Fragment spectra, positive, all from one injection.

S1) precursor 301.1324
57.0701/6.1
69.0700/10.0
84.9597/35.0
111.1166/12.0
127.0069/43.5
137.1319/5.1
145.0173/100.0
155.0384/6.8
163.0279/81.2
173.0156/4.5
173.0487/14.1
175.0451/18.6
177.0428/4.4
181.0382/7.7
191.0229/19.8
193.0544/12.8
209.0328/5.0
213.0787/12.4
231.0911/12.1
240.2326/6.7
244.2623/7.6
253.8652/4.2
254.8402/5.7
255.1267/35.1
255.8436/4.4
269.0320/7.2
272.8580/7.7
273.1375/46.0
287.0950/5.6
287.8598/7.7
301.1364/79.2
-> Mass differences fit CO to 273.1375, CH2O2 to 255.1267. By mass alone: 111.1166 C8H15+, 69.0700 C5H9+, 57.0701 C4H9+. The spectrum may be mixed. Eluted at 13.0 min. CE 32.

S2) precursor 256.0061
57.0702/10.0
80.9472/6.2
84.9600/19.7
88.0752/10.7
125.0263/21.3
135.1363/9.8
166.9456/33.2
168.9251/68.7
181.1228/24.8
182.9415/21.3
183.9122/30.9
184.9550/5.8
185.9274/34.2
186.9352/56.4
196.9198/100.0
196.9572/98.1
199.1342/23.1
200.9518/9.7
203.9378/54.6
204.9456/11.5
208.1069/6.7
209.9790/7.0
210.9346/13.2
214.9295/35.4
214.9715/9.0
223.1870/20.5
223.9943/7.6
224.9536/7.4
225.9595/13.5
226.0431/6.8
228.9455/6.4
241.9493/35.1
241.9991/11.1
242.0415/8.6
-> Reads as inorganic or metal-containing ion. The spectrum may be mixed. Eluted at 13.0 min. CE 32.

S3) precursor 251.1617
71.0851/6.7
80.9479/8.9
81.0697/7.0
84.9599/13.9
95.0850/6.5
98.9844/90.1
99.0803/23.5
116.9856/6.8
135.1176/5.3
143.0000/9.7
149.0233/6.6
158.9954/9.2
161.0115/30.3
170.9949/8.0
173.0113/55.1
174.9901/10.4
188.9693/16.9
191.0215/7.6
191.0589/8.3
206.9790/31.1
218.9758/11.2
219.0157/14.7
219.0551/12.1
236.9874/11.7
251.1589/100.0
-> By mass alone: 99.0803 C6H11O+, 95.0850 C7H11+, 81.0697 C6H9+, 71.0851 C5H11+. The spectrum may be mixed. Eluted at 13.0 min. CE 32.

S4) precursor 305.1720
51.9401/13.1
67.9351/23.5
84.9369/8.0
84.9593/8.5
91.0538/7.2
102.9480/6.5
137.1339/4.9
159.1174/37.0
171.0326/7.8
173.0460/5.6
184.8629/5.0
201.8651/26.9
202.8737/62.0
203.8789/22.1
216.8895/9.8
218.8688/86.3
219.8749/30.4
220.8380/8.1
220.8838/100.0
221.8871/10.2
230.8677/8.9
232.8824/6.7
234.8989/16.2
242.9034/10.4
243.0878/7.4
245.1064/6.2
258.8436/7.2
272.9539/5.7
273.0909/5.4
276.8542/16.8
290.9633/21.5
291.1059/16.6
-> By mass alone: 91.0538 C7H7+. The spectrum may be mixed. Eluted at 13.0 min. CE 32.

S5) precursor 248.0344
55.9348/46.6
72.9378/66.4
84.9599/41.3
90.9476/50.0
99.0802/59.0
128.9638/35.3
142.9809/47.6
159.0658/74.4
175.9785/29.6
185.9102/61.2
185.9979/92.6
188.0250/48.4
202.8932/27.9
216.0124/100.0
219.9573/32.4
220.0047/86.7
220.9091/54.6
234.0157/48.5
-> Reads as inorganic or metal-containing ion. Eluted at 13.0 min. CE 32.

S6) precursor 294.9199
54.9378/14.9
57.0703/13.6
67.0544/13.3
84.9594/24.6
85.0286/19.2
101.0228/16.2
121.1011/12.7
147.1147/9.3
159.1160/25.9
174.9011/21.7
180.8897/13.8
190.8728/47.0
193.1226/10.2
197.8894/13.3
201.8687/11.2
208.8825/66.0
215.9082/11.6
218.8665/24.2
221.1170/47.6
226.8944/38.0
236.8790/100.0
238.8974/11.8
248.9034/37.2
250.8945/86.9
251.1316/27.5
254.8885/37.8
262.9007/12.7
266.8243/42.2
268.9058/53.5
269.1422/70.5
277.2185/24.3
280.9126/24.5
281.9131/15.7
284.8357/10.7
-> Reads as inorganic or metal-containing ion. The spectrum may be mixed. Eluted at 13.0 min. CE 32.

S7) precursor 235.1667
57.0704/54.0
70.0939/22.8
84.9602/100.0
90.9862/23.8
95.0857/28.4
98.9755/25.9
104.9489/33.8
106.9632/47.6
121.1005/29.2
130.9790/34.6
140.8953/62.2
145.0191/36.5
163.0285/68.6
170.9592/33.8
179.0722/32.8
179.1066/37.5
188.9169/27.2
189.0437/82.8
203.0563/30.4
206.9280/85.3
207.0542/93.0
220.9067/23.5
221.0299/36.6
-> By mass alone: 95.0857 C7H11+, 57.0704 C4H9+. The spectrum may be mixed. Eluted at 13.0 min. CE 32.

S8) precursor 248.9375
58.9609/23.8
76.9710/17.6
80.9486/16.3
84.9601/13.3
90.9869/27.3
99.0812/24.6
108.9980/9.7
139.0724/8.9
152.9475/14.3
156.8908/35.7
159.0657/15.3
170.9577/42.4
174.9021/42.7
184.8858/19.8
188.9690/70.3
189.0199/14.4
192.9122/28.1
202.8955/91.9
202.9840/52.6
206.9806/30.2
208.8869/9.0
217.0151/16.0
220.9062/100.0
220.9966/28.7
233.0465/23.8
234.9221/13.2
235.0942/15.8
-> Reads as inorganic or metal-containing ion. The spectrum may be mixed. Eluted at 13.0 min. CE 32.

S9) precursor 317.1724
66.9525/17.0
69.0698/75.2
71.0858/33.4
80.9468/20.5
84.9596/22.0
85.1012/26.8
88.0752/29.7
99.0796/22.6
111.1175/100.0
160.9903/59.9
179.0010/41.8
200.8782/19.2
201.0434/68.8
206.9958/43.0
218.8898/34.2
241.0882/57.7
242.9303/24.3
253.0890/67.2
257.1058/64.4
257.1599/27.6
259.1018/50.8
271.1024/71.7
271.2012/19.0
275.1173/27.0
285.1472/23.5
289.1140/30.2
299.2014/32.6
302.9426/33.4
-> Composition C17H26NaO4+; not identified further. This ion alone may not settle the call. Some main peaks are unassigned, so the spectrum may be mixed. The spectrum may be mixed. Eluted at 13.0 min. CE 32.

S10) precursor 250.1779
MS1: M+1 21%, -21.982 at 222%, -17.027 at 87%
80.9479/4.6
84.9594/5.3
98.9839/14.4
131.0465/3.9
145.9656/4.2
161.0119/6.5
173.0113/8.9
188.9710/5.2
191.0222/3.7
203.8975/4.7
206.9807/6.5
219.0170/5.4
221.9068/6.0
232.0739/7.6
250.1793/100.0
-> Composition C13H25NNaO2+; not identified further. This ion alone may not settle the call. Eluted at 13.0 min. CE 32.

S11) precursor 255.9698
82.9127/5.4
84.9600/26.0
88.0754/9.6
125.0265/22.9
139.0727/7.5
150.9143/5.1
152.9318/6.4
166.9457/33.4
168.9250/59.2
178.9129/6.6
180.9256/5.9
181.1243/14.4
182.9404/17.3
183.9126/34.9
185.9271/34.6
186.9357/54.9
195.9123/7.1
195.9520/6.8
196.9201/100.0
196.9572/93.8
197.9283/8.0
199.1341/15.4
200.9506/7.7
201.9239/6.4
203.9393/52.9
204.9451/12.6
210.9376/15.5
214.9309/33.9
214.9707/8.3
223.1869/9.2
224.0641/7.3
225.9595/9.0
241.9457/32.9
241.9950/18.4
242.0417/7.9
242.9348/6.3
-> Reads as inorganic or metal-containing ion. The spectrum may be mixed. Eluted at 13.0 min. CE 32.

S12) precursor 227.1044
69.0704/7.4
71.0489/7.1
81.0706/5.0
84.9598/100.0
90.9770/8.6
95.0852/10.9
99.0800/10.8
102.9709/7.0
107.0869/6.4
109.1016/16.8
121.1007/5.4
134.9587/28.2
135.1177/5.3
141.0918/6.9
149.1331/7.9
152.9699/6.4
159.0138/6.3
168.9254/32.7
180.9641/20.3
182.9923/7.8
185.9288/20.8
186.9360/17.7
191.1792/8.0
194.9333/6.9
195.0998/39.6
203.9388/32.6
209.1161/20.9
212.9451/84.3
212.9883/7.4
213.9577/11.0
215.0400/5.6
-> By mass alone: 109.1016 C8H13+, 95.0852 C7H11+, 71.0489 C4H7O+, 69.0704 C5H9+. The spectrum may be mixed. Eluted at 13.0 min. CE 32.

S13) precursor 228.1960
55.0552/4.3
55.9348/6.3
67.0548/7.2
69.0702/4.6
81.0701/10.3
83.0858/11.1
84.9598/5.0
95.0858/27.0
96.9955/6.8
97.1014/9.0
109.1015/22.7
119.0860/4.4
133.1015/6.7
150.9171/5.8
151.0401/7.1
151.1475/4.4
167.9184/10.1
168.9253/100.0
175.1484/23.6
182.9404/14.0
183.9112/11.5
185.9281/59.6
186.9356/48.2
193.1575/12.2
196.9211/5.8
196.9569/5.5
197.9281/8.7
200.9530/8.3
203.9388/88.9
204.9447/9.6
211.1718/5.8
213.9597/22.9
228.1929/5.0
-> Composition C13H26NO2+; not identified further. This ion alone may not settle the call. Some main peaks are unassigned, so the spectrum may be mixed. The spectrum may be mixed. Eluted at 13.0 min. CE 32.

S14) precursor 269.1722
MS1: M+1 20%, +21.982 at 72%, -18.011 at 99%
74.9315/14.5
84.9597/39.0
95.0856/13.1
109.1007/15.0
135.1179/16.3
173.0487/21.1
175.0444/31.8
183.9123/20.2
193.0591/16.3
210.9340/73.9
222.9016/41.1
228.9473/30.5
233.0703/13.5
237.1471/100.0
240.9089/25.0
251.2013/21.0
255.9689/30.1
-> Mass differences fit CH4O to 237.1471. Eluted at 13.0 min. CE 32.

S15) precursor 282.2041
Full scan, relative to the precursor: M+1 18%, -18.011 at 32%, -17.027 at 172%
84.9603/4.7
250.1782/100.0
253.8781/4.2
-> Mass differences fit CH4O to 250.1782. Eluted at 13.0 min. CE 32.

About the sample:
Source: Homo sapiens
MS platform: Thermo Q Exactive HF-X Orbitrap
Sample: run type: standard; material: NIST SRM 1950 blood plasma; chromatography: Reversed phase; Acquity UPLC HSS T3 C18 (100 x 2.1mm, 1.8um)
Data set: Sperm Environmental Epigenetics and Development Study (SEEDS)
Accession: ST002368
